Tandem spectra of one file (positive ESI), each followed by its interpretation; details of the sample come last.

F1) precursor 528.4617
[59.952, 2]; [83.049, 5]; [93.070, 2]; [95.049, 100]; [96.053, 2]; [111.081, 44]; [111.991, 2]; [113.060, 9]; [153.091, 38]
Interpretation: Tentative composition C31H62NO5+. Another ion of the same compound would help confirm this. Confidence 0.56. Observed at 6.3 min.
Fragment ions: 153.091 C9H13O2+; 113.060 C6H9O2+; 111.081 C7H11O+; 95.049 C6H7O+; 83.049 C5H7O+

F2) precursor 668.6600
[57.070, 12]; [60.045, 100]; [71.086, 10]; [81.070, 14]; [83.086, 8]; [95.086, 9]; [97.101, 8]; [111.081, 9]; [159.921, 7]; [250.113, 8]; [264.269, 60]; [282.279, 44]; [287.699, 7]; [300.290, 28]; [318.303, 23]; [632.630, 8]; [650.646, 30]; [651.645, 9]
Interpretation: A weak lead: Cer 42:0;O3, C42H85NO4, [M+H]+. Confidence 0.70. Observed at 6.3 min.
Fragment ions: 650.646 C42H84NO3+; 300.290 C18H38NO2+; 282.279 C18H36NO+; 264.269 C18H34N+; 111.081 C7H11O+; 97.101 C7H13+; 95.086 C7H11+; 83.086 C6H11+; 81.070 C6H9+; 71.086 C5H11+; 60.045 C2H6NO+; 57.070 C4H9+

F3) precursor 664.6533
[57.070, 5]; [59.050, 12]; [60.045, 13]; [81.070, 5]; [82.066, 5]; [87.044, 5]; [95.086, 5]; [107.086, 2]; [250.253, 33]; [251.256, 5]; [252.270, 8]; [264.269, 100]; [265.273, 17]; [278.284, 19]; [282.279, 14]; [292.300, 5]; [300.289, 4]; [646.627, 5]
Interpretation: By mass alone: 82.066 C5H8N+, 81.070 C6H9+, 60.045 C2H6NO+, 59.050 C3H7O+, 57.070 C4H9+. Formula: undetermined. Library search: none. Observed at 6.3 min.

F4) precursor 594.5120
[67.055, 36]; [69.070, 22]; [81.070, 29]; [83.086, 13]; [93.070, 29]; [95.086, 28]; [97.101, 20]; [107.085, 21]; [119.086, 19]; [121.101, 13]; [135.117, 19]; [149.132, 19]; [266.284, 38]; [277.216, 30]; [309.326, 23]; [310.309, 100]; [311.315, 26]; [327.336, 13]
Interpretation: Tentative composition C36H68NO5+. Confidence 0.78. Observed at 6.4 min.
Fragment ions: 310.309 C20H40NO+; 277.216 C18H29O2+; 266.284 C18H36N+; 149.132 C11H17+; 135.117 C10H15+; 119.086 C9H11+; 107.085 C8H11+; 97.101 C7H13+; 95.086 C7H11+; 93.070 C7H9+; 83.086 C6H11+; 81.070 C6H9+; 69.070 C5H9+; 67.055 C5H7+

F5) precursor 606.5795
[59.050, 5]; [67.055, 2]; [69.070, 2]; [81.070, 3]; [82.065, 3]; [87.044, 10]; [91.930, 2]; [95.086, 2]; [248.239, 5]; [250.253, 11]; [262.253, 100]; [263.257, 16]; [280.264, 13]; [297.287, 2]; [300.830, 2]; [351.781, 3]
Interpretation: A weak lead: Cer 39:2;O2, C39H75NO3, [M+H]+. Confidence 0.58. Observed at 6.4 min.
Fragment ions: 280.264 C18H34NO+; 262.253 C18H32N+; 250.253 C17H32N+; 248.239 C17H30N+; 87.044 C4H7O2+; 59.050 C3H7O+

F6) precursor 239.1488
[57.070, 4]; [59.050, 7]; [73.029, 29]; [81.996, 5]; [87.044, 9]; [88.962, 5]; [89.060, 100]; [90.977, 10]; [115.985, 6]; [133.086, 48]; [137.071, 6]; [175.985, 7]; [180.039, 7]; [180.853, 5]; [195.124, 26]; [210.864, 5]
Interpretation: Likely pentaethylene glycol, OCCOCCOCCOCCOCCO (C10H22O6, [M+H]+). Class: Organooxygen compounds. Confidence 0.85. Observed at 6.4 min.
Fragment ions: 195.124 C8H19O5+; 133.086 C6H13O3+; 89.060 C4H9O2+; 87.044 C4H7O2+; 73.029 C3H5O2+; 59.050 C3H7O+; 57.070 C4H9+
Candidates for C10H22O6 [M+H]+, with the chance of each: pentaethylene glycol, OCCOCCOCCOCCOCCO, p=0.85; other, p=0.15

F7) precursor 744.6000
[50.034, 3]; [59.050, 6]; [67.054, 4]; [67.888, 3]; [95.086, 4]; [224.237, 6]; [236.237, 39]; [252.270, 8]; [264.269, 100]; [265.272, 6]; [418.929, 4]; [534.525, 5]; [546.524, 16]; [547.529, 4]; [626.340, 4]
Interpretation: Ion C42H82NO9+, likely [M+H]+ of C42H81NO9; structure open. Class: Sphingolipids. Confidence 0.96. Observed at 6.6 min.
Fragment ions: 546.524 C36H68NO2+; 534.525 C35H68NO2+; 264.269 C18H34N+; 252.270 C17H34N+; 236.237 C16H30N+; 224.237 C15H30N+; 59.050 C3H7O+

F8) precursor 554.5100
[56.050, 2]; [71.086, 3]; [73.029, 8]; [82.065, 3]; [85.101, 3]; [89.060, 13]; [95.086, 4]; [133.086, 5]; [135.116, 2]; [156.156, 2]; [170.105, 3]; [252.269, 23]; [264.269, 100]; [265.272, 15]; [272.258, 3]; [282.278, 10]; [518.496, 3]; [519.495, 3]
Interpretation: Probably Cer 34:1;O3, C34H67NO4, as [M+H]+. Confidence 0.81. Observed at 6.7 min.
Fragment ions: 282.278 C18H36NO+; 264.269 C18H34N+; 252.269 C17H34N+; 73.029 C3H5O2+

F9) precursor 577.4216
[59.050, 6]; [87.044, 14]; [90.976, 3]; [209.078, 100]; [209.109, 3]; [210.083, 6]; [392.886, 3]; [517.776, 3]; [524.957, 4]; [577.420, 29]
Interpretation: Tentative composition C36H58NaO4+. Confidence 0.57. Observed at 6.8 min.
Fragment ions: 577.420 precursor; 209.078 C9H14NaO4+; 87.044 C4H7O2+; 59.050 C3H7O+
Candidates for C36H58O4 [M+Na]+, with the chance of each: C=CC(=O)OCCCCCC(=O)OC1CCC2(C)C(=CCC3C2CCC2(C)C(C(C)CCCC(C)C)CCC32)C1, p=0.13; CC(C)CCCC(C)C1CCC2C3CC=C4CC(OCCCC(=O)C5(C(=O)O)CCC5)CCC4(C)C3CCC12C, p=0.04; CC(C)CCCC(C)C1CCC2C3CC=C4CC(OC(=O)CC5(CC(=O)O)CCCC5)CCC4(C)C3CCC12C, p=0.03; other, p=0.80

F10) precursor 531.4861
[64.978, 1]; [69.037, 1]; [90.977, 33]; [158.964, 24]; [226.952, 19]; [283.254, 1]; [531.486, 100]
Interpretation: The ion is C32H64N2NaO2+. Another ion of the same compound would help confirm this. Observed at 6.9 min.

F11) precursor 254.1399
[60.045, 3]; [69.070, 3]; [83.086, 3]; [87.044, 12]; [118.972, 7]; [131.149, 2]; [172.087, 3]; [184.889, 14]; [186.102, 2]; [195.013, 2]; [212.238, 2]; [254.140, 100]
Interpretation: By mass alone: 87.044 C4H7O2+, 83.086 C6H11+, 69.070 C5H9+, 60.045 C2H6NO+. Formula: undetermined. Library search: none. Observed at 7.0 min.

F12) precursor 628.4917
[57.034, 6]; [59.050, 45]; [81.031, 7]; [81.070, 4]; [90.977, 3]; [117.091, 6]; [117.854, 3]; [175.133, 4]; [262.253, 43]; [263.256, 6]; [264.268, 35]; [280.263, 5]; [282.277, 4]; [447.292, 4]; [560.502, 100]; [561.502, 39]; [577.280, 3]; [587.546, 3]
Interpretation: By mass alone: 59.050 C3H7O+, 57.034 C3H5O+. Formula: undetermined. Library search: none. Observed at 7.0 min.

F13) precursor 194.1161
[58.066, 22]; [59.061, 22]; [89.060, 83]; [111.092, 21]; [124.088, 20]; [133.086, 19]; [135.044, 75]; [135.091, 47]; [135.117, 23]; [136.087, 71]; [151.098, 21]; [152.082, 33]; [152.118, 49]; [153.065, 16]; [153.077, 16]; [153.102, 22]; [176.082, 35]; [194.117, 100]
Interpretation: Tentative composition C11H16NO2+. This scan alone may not settle the call. Observed at 7.3 min.

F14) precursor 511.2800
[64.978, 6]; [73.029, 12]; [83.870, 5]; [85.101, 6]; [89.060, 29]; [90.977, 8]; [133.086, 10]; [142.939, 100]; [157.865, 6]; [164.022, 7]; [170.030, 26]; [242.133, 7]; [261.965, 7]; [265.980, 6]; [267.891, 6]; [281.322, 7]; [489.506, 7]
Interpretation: By mass alone: 89.060 C4H9O2+, 85.101 C6H13+, 73.029 C3H5O2+. Often a marker: 89.060 (polyethylene glycol unit); isomers are possible. Formula: undetermined. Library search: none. Observed at 7.5 min.

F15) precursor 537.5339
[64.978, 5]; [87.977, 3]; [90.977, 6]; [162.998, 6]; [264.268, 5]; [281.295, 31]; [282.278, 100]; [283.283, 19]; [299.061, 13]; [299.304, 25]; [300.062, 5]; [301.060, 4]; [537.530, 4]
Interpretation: [M+H]+ of C34H68N2O2; probably N-[2-(hexadecanoylamino)ethyl]hexadecanamide, CCCCCCCCCCCCCCCC(=O)NCCNC(=O)CCCCCCCCCCCCCCC or a near isomer. Class: Fatty Acyls. Confidence 0.71. Observed at 7.5 min.
Fragment ions: 537.530 precursor; 299.304 C18H39N2O+; 282.278 C18H36NO+; 281.295 C18H37N2+; 264.268 C18H34N+
Candidates for C34H68N2O2 [M+H]+, with the chance of each: N-[2-(hexadecanoylamino)ethyl]hexadecanamide, CCCCCCCCCCCCCCCC(=O)NCCNC(=O)CCCCCCCCCCCCCCC, p=0.71; 2-hexyl-N-[2-(2-hexyldecanoylamino)ethyl]decanamide, CCCCCCCCC(CCCCCC)C(=O)NCCNC(=O)C(CCCCCC)CCCCCCCC, p=0.04; other, p=0.25

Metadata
Source: Homo sapiens
Instrument: Q Exactive
Study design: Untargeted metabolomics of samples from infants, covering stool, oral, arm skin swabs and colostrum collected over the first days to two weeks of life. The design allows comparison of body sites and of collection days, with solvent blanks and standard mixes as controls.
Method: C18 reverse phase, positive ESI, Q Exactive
Extract: ethanol-water (9:1)
Material: feces
Time: day 4
